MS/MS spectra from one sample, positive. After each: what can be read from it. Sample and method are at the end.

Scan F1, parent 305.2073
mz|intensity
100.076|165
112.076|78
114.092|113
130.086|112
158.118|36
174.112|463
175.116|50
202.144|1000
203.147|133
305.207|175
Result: Tentative formulas, best first: C14H29N2O5+ (77% of fragment height). The first would be C14H28N2O5 as [M+H]+. If C14H29N2O5+: peaks explained: 202.144 C10H20NO3+, 174.112 C8H16NO3+, 130.086 C6H12NO2+, 114.092 C6H12NO+, 112.076 C6H10NO+, 100.076 C5H10NO+. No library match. RT = 0.9 min

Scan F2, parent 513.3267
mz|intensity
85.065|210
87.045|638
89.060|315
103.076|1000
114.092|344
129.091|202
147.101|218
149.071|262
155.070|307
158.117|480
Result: C24H49O11+; most likely C24H48O11 as [M+H]+. No structure assigned. RT = 3.6 min.
Structure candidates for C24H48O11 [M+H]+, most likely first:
  C=CCOCCOCCOCCOCCOCCOCCOCCOCCOCCOCCOC: 14%
  something else: 86%
Annotated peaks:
  m/z 85.065 C5H9O+
  m/z 87.045 C4H7O2+
  m/z 89.060 C4H9O2+
  m/z 103.076 C5H11O2+
  m/z 129.091 C7H13O2+
  m/z 147.101 C7H15O3+

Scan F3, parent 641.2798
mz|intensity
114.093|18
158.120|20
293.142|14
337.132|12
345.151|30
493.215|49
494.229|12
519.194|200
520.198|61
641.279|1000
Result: Low-mass fragments fit 158.120 C8H16NO2+, 114.093 C6H12NO+. Formula: undetermined. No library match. RT = 3.4 min

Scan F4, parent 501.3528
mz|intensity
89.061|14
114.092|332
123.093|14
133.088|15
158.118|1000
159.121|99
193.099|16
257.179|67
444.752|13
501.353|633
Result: Tentative formulas, best first: C26H49N2O7+ (86% of fragment height). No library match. RT = 2.6 min

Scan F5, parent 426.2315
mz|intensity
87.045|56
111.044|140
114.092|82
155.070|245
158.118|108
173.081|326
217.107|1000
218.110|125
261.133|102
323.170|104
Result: Low-mass fragments fit 87.045 C4H7O2+. Tentative formulas, best first: C18H36NO10+ (91% of fragment height). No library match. RT = 3.0 min

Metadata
Organism: Homo sapiens
Acquired on: Q Exactive
Preparation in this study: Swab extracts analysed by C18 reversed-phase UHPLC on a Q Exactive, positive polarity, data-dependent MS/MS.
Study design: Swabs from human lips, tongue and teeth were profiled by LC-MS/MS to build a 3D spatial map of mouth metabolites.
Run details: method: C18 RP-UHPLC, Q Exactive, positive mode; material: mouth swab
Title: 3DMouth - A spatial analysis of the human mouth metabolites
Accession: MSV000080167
